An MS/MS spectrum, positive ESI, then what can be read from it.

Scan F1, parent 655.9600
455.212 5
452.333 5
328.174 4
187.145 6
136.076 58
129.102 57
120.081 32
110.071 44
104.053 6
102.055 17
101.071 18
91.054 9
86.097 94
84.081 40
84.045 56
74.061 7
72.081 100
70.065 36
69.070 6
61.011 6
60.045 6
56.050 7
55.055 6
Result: Small ions: 136.076 C8H10NO+, 129.102 C6H13N2O+, 120.081 C8H10N+, 110.071 C5H8N3+, 102.055 C4H8NO2+, 101.071 C4H9N2O+, 91.054 C7H7+, 86.097 C5H12N+, 84.081 C5H10N+, 84.045 C4H6NO+, 74.061 C3H8NO+, 72.081 C4H10N+, 70.065 C4H8N+, 69.070 C5H9+, 60.045 C2H6NO+, 56.050 C3H6N+, 55.055 C4H7+. RT = 3.9 min

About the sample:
Sample origin: Mus musculus
Acquired on: Q Exactive
Preparation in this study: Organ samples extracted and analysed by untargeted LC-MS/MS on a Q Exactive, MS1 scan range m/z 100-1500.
Sample metadata: material: brain; sex: female
Title: ABX 3D Mouse Plates 22-28
